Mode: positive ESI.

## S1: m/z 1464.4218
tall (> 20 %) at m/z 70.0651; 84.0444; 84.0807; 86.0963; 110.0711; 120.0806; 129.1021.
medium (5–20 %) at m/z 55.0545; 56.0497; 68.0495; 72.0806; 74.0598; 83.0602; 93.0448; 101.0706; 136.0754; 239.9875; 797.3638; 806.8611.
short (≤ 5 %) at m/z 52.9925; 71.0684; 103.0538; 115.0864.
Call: By mass alone: 120.0806 C8H10N+, 110.0711 C5H8N3+, 86.0963 C5H12N+, 84.0807 C5H10N+, 70.0651 C4H8N+. Commonly read as 120.0806 (phenylalanine immonium), 110.0711 (histidine immonium), 86.0963 (leucine or isoleucine immonium), though other structures fit. Elutes at 4.9 min.

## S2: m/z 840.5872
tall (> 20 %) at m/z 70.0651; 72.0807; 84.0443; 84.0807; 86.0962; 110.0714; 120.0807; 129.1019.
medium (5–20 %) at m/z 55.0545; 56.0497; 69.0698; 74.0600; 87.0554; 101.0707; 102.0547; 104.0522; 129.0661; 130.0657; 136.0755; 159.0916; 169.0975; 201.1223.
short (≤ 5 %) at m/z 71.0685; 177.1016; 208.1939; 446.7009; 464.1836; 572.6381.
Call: By mass alone: 129.1019 C6H13N2O+, 86.0962 C5H12N+, 84.0807 C5H10N+, 72.0807 C4H10N+, 70.0651 C4H8N+. Commonly read as 86.0962 (leucine or isoleucine immonium), 84.0807 (lysine or pipecolate immonium), 70.0651 (proline immonium), though other structures fit. Elutes at 4.9 min.

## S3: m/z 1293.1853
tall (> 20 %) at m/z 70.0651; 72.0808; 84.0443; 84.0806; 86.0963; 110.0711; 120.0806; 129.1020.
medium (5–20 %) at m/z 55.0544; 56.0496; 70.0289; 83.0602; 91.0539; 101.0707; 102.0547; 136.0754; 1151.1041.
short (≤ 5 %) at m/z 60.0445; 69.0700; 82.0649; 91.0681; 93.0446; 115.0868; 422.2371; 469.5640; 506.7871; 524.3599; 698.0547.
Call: By mass alone: 120.0806 C8H10N+, 110.0711 C5H8N3+, 86.0963 C5H12N+, 84.0806 C5H10N+, 70.0651 C4H8N+. Commonly read as 120.0806 (phenylalanine immonium), 110.0711 (histidine immonium), 86.0963 (leucine or isoleucine immonium), though other structures fit. Elutes at 4.9 min.

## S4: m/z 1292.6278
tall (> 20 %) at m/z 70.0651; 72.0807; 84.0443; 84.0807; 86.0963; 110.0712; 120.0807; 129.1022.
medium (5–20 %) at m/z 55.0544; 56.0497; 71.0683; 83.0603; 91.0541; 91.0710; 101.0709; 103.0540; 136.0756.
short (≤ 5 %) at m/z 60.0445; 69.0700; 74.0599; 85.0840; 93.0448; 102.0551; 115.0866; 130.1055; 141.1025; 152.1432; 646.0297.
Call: By mass alone: 120.0807 C8H10N+, 110.0712 C5H8N3+, 86.0963 C5H12N+, 84.0807 C5H10N+, 70.0651 C4H8N+. Commonly read as 120.0807 (phenylalanine immonium), 110.0712 (histidine immonium), 86.0963 (leucine or isoleucine immonium), though other structures fit. Elutes at 4.9 min.

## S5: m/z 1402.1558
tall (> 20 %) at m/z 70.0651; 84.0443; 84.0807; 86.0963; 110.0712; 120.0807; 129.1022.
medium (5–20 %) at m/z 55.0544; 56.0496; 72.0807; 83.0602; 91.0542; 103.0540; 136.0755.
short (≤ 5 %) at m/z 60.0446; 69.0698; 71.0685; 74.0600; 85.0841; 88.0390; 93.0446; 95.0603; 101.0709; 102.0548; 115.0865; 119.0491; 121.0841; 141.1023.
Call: By mass alone: 120.0807 C8H10N+, 110.0712 C5H8N3+, 86.0963 C5H12N+, 84.0807 C5H10N+, 70.0651 C4H8N+. Commonly read as 120.0807 (phenylalanine immonium), 110.0712 (histidine immonium), 86.0963 (leucine or isoleucine immonium), though other structures fit. Elutes at 5.0 min.

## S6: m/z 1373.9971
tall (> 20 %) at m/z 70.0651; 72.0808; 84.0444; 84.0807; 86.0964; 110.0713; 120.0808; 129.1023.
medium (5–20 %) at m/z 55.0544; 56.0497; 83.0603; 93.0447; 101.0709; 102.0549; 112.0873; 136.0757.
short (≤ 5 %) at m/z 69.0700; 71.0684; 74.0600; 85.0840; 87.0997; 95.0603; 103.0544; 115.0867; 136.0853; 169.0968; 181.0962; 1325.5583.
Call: By mass alone: 120.0808 C8H10N+, 110.0713 C5H8N3+, 86.0964 C5H12N+, 84.0807 C5H10N+, 70.0651 C4H8N+. Commonly read as 120.0808 (phenylalanine immonium), 110.0713 (histidine immonium), 86.0964 (leucine or isoleucine immonium), though other structures fit. Elutes at 5.0 min.

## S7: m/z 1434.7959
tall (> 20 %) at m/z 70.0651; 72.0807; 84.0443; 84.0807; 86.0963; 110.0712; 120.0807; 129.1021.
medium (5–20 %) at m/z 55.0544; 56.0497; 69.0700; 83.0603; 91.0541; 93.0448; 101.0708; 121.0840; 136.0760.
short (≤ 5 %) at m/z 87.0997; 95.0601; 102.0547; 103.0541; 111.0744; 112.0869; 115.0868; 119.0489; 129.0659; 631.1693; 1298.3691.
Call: By mass alone: 120.0807 C8H10N+, 110.0712 C5H8N3+, 86.0963 C5H12N+, 84.0807 C5H10N+, 70.0651 C4H8N+. Commonly read as 120.0807 (phenylalanine immonium), 110.0712 (histidine immonium), 86.0963 (leucine or isoleucine immonium), though other structures fit. Elutes at 5.0 min.

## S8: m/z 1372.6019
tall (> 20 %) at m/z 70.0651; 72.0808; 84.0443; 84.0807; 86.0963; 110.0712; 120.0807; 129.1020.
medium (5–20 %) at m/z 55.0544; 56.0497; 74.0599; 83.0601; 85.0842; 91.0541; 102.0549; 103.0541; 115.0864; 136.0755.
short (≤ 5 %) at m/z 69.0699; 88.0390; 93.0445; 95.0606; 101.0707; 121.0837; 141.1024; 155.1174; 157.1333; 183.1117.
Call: By mass alone: 120.0807 C8H10N+, 110.0712 C5H8N3+, 86.0963 C5H12N+, 84.0807 C5H10N+, 70.0651 C4H8N+. Commonly read as 120.0807 (phenylalanine immonium), 110.0712 (histidine immonium), 86.0963 (leucine or isoleucine immonium), though other structures fit. Elutes at 5.0 min.

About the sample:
Organism or sample type: Mus musculus
Mass spectrometer: Q Exactive
Material: gallbladder
Extract: 70% methanol
Study: BAAT knockout mouse metabolome
MassIVE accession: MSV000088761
